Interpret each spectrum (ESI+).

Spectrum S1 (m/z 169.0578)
124.0370 (7, C4H7NNaO2+ (CH3NO lost)), 151.0477 (100, C5H8N2NaO2+ (H2O lost)), 152.0316 (40, C5H7NNaO3+ (NH3 lost)), 169.0584 (12, precursor)
Interpretation: Likely Glutamine, NC(=O)CCC(N)C(=O)O (C5H10N2O3, [M+Na]+). Retention time: 9.0 min.
Possible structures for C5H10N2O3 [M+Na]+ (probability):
Glutamine, NC(=O)CCC(N)C(=O)O (0.80)
other (0.20)

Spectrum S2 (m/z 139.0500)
93.0450 (14, C5H5N2+ (CH2O2 lost)), 95.0605 (13, C5H7N2+ (CO2 lost)), 97.0761 (5), 121.0398 (100, C6H5N2O+ (H2O lost)), 121.0763 (3), 122.0461 (3), 139.0499 (44, precursor)
Interpretation: Likely Urocanic acid, O=C(O)C=Cc1cnc[nH]1 or a close isomer (C6H6N2O2, [M+H]+). Retention time: 9.8 min.
Possible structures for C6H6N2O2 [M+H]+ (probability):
Urocanic acid, O=C(O)C=Cc1cnc[nH]1 (0.40)
other (0.60)

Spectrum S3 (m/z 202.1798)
52.0363 (1), 57.0706 (1), 62.0607 (15, C2H8NO+), 84.0814 (1), 85.0653 (4, C5H9O+), 102.0917 (58, C5H12NO+), 123.1167 (4, C9H15+ (C2H9NO2 lost)), 143.0313 (12), 146.1181 (1), 195.2375 (1), 202.1799 (100, precursor)
Interpretation: [M+H]+ of C11H23NO2; a weak lead is 4-Hydroxy-1-(2-hydroxyethyl)-2,2,6,6-tetramethylpiperidine, CC1(C)CC(O)CC(C)(C)N1CCO or something close to it. Likely class: Piperidines. Retention time: 9.5 min.
Possible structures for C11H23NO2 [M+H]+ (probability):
4-Hydroxy-1-(2-hydroxyethyl)-2,2,6,6-tetramethylpiperidine, CC1(C)CC(O)CC(C)(C)N1CCO (0.39)
1-(2-hydroxyethyl)-2,2,5,6-tetramethylpiperidin-4-ol, CC1C(O)CC(C)(C)N(CCO)C1C (0.04)
1-(2-hydroxyethyl)-2,2,5,5-tetramethylpiperidin-4-ol, CC1(C)CN(CCO)C(C)(C)CC1O (0.04)
other (0.53)

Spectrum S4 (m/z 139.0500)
69.0450 (5, C3H5N2+ (C3H2O2 lost)), 93.0451 (19, C5H5N2+ (CH2O2 lost)), 95.0605 (25, C5H7N2+ (CO2 lost)), 97.0764 (7), 111.0554 (31, C5H7N2O+ (CO lost)), 111.0664 (5), 121.0397 (100, C6H5N2O+ (H2O lost)), 121.0759 (7), 127.8596 (4), 139.0498 (49, precursor)
Interpretation: Likely Urocanic acid, O=C(O)C=Cc1cnc[nH]1 or a close isomer (C6H6N2O2, [M+H]+). Likely class: Azoles. Retention time: 9.1 min.
Possible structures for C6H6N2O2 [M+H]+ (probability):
Urocanic acid, O=C(O)C=Cc1cnc[nH]1 (0.39)
other (0.61)

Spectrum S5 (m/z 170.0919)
68.0500 (1), 83.0609 (5, C4H7N2+ (C3H5NO2 lost)), 96.0686 (2), 97.0764 (2), 109.0763 (15, C6H9N2+ (CH3NO2 lost)), 124.0869 (100, C6H10N3+ (CH2O2 lost)), 125.0709 (2), 170.0923 (22, precursor)
Interpretation: Likely 1-Methyl-L-histidine, Cn1cnc(CC(N)C(=O)O)c1 or a close isomer (C7H11N3O2, [M+H]+). Likely class: Carboxylic acids and derivatives. Retention time: 8.7 min.
Possible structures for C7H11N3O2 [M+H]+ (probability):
1-Methyl-L-histidine, Cn1cnc(CC(N)C(=O)O)c1 (0.43)
3-methylhistidine, Cn1cncc1CC(N)C(=O)O (0.04)
other (0.53)

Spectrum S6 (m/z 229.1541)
58.0659 (2, C3H8N+), 60.0815 (4, C3H10N+), 70.0658 (10, C4H8N+), 114.0551 (2, C5H8NO2+), 114.0916 (1), 124.0758 (2, C7H10NO+), 142.0862 (20, C7H12NO2+ (C4H9NO lost)), 170.0811 (1, C8H12NO3+ (C3H9N lost)), 229.1544 (100, precursor)
Interpretation: [M]+ of C11H21N2O3; a weak lead is Tmap, CC(C(=O)N1CCCC1C(=O)[O-])[N+](C)(C)C or something close to it. Likely class: Carboxylic acids and derivatives. Retention time: 8.9 min.
Possible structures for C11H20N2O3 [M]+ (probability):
Tmap, CC(C(=O)N1CCCC1C(=O)[O-])[N+](C)(C)C (0.44)
other (0.56)

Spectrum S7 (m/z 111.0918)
70.0405 (15), 70.0657 (17, C4H8N+ (C2H3N lost)), 82.0530 (2), 83.0610 (6, C4H7N2+ (C2H4 lost)), 93.0453 (2), 94.0406 (2), 96.0688 (5), 111.0919 (100, precursor)
Interpretation: Best ion formula, uncertain: C6H11N2+. Retention time: 8.9 min.

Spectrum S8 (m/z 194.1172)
58.0658 (19, C3H8N+), 107.0493 (4, C7H7O+ (C4H9NO lost)), 135.0440 (67, C8H7O2+ (C3H9N lost)), 194.1174 (100, precursor)
Interpretation: Tentatively (4-carboxyphenyl)methyl-trimethylazanium, C[N+](C)(C)Cc1ccc(C(=O)O)cc1 (C11H16NO2, [M]+). Retention time: 8.9 min.
Possible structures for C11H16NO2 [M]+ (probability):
(4-carboxyphenyl)methyl-trimethylazanium, C[N+](C)(C)Cc1ccc(C(=O)O)cc1 (0.58)
(3-carboxyphenyl)methyl-trimethylazanium, C[N+](C)(C)Cc1cccc(C(=O)O)c1 (0.06)
other (0.36)

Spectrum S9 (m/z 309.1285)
81.0341 (16, C5H5O+), 84.0450 (15, C4H6NO+), 97.0286 (31, C5H5O2+), 130.0500 (63, C5H8NO3+), 134.0603 (5, C8H8NO+), 147.0762 (10, C5H11N2O3+), 162.0541 (6), 192.0655 (17, C10H10NO3+), 208.0600 (61, C10H10NO4+), 209.0924 (6, C10H13N2O3+), 210.0746 (4), 211.1568 (7), 225.0866 (63, C10H13N2O4+ (CH8O4 lost)), 238.0709 (6, C11H12NO5+ (H9NO3 lost)), 256.0805 (7), 273.1076 (100, C11H17N2O6+ (2 H2O lost)), 291.0856 (6), 291.1175 (53), 309.1287 (30, precursor)
Interpretation: [M+H]+ of C11H20N2O8; a weak lead is NC(=O)CCC(NCC(=O)C(O)C(O)C(O)CO)C(=O)O or something close to it. Likely class: Carboxylic acids and derivatives. Retention time: 9.8 min.
Possible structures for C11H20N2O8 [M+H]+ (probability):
NC(=O)CCC(NCC(=O)C(O)C(O)C(O)CO)C(=O)O (0.27)
NC(=O)CCC(NC(C=O)C(O)C(O)C(O)CO)C(=O)O (in silico) (0.03)
other (0.70)

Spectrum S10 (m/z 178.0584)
58.0658 (6, C3H8N+), 88.0219 (4), 91.0545 (8), 119.0493 (21), 133.0373 (26, C5H6N2NaO+ (CH3NO lost)), 178.0585 (100, precursor)
Interpretation: Tentatively histidine, NC(Cc1c[nH]cn1)C(=O)O (C6H9N3O2, [M+Na]+). Likely class: Carboxylic acids and derivatives. Retention time: 9.5 min.
Possible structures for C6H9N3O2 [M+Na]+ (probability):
histidine, NC(Cc1c[nH]cn1)C(=O)O (0.59)
NC(Cc1cn2n1C2)C(=O)O (0.03)
other (0.38)

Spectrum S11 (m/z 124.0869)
83.0609 (15, C4H7N2+ (C2H3N lost)), 95.0606 (9, C5H7N2+ (CH3N lost)), 96.0443 (2), 97.0766 (3, C5H9N2+ (HCN lost)), 107.0605 (5, C6H7N2+ (NH3 lost)), 112.0395 (3), 112.9535 (2), 119.0189 (9), 124.0870 (100, precursor)
Interpretation: Best ion formula, uncertain: C6H10N3+. A better scan would help confirm this. Retention time: 9.5 min.

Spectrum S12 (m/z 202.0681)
62.0608 (22, C2H8NO+), 85.0656 (3), 102.0917 (84), 106.9665 (2), 123.1173 (3), 128.1069 (55), 143.0313 (100, C4H8NaO4+ (C2H5NO lost)), 151.8034 (2), 189.0213 (2), 202.0683 (49, precursor)
Interpretation: Tentatively 2-amino-3,4,5,6-tetrahydroxyhexanal, NC(C=O)C(O)C(O)C(O)CO (C6H13NO5, [M+Na]+). Likely class: Organooxygen compounds. A better scan would help confirm this. Retention time: 8.9 min.
Possible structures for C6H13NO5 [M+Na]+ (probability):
2-amino-3,4,5,6-tetrahydroxyhexanal, NC(C=O)C(O)C(O)C(O)CO (0.57)
Glucosamine, NC1C(O)OC(CO)C(O)C1O (0.06)
6-iminohexane-1,2,3,4,5-pentol, N=CC(O)C(O)C(O)C(O)CO (0.03)
other (0.34)

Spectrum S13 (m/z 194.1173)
58.0658 (15, C3H8N+), 107.0492 (4, C7H7O+ (C4H9NO lost)), 135.0440 (65, C8H7O2+ (C3H9N lost)), 149.0581 (1), 194.1172 (100, precursor)
Interpretation: Tentatively (4-carboxyphenyl)methyl-trimethylazanium, C[N+](C)(C)Cc1ccc(C(=O)O)cc1 (C11H16NO2, [M]+). Retention time: 9.9 min.
Possible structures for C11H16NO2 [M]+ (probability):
(4-carboxyphenyl)methyl-trimethylazanium, C[N+](C)(C)Cc1ccc(C(=O)O)cc1 (0.58)
(3-carboxyphenyl)methyl-trimethylazanium, C[N+](C)(C)Cc1cccc(C(=O)O)c1 (0.06)
other (0.36)

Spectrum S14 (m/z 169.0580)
54.9746 (2), 96.0448 (5, C5H6NO+ (H4NNaO2 lost)), 109.0764 (3), 110.0794 (3), 124.0365 (5, C4H7NNaO2+ (CH3NO lost)), 128.9537 (19), 151.0477 (100, C5H8N2NaO2+ (H2O lost)), 151.0861 (10), 152.0316 (42, C5H7NNaO3+ (NH3 lost)), 169.0585 (10, precursor)
Interpretation: Likely Glutamine, NC(=O)CCC(N)C(=O)O (C5H10N2O3, [M+Na]+). Likely class: Carboxylic acids and derivatives. Retention time: 9.4 min.
Possible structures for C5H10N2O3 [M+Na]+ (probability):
Glutamine, NC(=O)CCC(N)C(=O)O (0.78)
other (0.22)

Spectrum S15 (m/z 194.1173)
58.0658 (17, C3H8N+), 107.0491 (4, C7H7O+ (C4H9NO lost)), 135.0440 (71, C8H7O2+ (C3H9N lost)), 194.1173 (100, precursor)
Interpretation: Tentatively (4-carboxyphenyl)methyl-trimethylazanium, C[N+](C)(C)Cc1ccc(C(=O)O)cc1 (C11H16NO2, [M]+). Retention time: 9.4 min.
Possible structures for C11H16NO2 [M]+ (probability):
(4-carboxyphenyl)methyl-trimethylazanium, C[N+](C)(C)Cc1ccc(C(=O)O)cc1 (0.58)
(3-carboxyphenyl)methyl-trimethylazanium, C[N+](C)(C)Cc1cccc(C(=O)O)c1 (0.06)
other (0.36)

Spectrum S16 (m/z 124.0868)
60.0916 (2), 83.0609 (17, C4H7N2+ (C2H3N lost)), 95.0607 (16, C5H7N2+ (CH3N lost)), 97.0766 (2, C5H9N2+ (HCN lost)), 107.0608 (8, C6H7N2+ (NH3 lost)), 119.0190 (8), 124.0870 (100, precursor)
Interpretation: The ion is C6H10N3+. A better scan would help confirm this. Retention time: 9.3 min.

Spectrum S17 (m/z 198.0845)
95.0611 (2), 138.0525 (57, C5H9NNaO2+ (CH4N2O lost)), 149.8948 (1), 153.0632 (80, C5H10N2NaO2+ (CH3NO lost)), 155.0789 (24, C5H12N2NaO2+ (HNCO lost)), 180.0743 (3), 181.0582 (41, C6H10N2NaO3+ (NH3 lost)), 198.0847 (100, precursor)
Interpretation: Likely Citrulline, NC(=O)NCCCC(N)C(=O)O (C6H13N3O3, [M+Na]+). Likely class: Carboxylic acids and derivatives. Retention time: 9.8 min.
Possible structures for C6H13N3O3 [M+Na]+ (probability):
Citrulline, NC(=O)NCCCC(N)C(=O)O (0.89)
other (0.11)

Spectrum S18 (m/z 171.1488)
55.0549 (5, C4H7+), 72.0450 (70, C3H6NO+ (C6H13N lost)), 83.0859 (13, C6H11+ (C3H8N2O lost)), 89.0714 (81, C3H9N2O+ (C6H10 lost)), 110.0792 (1), 124.0870 (1), 125.0907 (13), 153.1022 (3), 171.1490 (100, precursor)
Interpretation: C9H19N2O+; most likely C9H18N2O as [M+H]+. No structure assigned. Retention time: 8.9 min.
Possible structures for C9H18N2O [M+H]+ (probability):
3-Cyclohexyl-1,1-dimethylurea, CN(C)C(=O)NC1CCCCC1 (0.28)
other (0.72)

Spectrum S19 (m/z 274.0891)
90.9898 (5), 143.0312 (75, C4H8NaO4+), 144.0880 (5), 154.0471 (100, C5H9NNaO3+), 208.9404 (11), 208.9621 (10), 215.0517 (9), 274.0898 (73, precursor)
Interpretation: Best ion formula, uncertain: C9H17NNaO7+. Retention time: 9.5 min.
Possible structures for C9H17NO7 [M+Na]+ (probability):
CC(OC(C(N)C=O)C(O)C(O)CO)C(=O)O (0.07)
2,3,4,5,6-pentahydroxy-N-(3-oxopropyl)hexanamide, O=CCCNC(=O)C(O)C(O)C(O)C(O)CO (0.05)
CC(O)C(=O)NC1C(O)OC(CO)C(O)C1O (in silico) (0.03)
other (0.85)

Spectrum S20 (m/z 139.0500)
93.0452 (25, C5H5N2+ (CH2O2 lost)), 95.0607 (19, C5H7N2+ (CO2 lost)), 97.0762 (8), 121.0398 (100, C6H5N2O+ (H2O lost)), 121.0760 (7), 139.0502 (60, precursor)
Interpretation: Likely Urocanic acid, O=C(O)C=Cc1cnc[nH]1 or a close isomer (C6H6N2O2, [M+H]+). Likely class: Azoles. Retention time: 9.6 min.
Possible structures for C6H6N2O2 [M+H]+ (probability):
Urocanic acid, O=C(O)C=Cc1cnc[nH]1 (0.40)
other (0.60)

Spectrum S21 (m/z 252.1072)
58.0165 (1), 58.0657 (5, C3H8N+), 73.0289 (2), 85.0286 (7, C4H5O2+), 86.0603 (12, C4H8NO+), 86.0969 (1), 90.0553 (19, C3H8NO2+), 97.0288 (6, C5H5O2+), 102.0552 (5, C4H8NO2+), 103.0393 (2), 104.1073 (100, C5H14NO+), 112.0389 (2), 132.0655 (11, C5H10NO3+), 132.1018 (15, C6H14NO2+), 143.0569 (2), 161.0683 (2), 168.0644 (2), 170.0813 (2), 188.0917 (6, C8H14NO4+ (CH2O2 + H2O lost)), 208.9498 (3), 216.0865 (17, C9H14NO5+ (2 H2O lost)), 234.0961 (5)
Interpretation: Tentatively CC(NC(C=O)C(O)C(O)C(O)CO)C(=O)O (C9H17NO7, [M+H]+). Retention time: 9.4 min.
Possible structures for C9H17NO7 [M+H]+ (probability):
CC(NC(C=O)C(O)C(O)C(O)CO)C(=O)O (0.55)
N-(1-deoxy-fructopyranos-1-yl)-alanine betaine, CC(NCC1(O)OCC(O)C(O)C1O)C(=O)O (0.14)
N-(1-Deoxy-1-fructosyl)alanine, CC(NCC1(O)OC(CO)C(O)C1O)C(=O)O (0.09)
other (0.22)

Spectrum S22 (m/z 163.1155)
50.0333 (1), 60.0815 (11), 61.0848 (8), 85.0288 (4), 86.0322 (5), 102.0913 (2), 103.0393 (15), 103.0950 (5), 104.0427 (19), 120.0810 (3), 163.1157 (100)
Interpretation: The ion is C7H16NO3+. What was isolated is the M+1 isotope of that ion. Retention time: 9.4 min.

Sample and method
Organism: Homo sapiens
Acquired on: Q-Exactive HF
Time: after training
Treatment: after mindfulness training
Title: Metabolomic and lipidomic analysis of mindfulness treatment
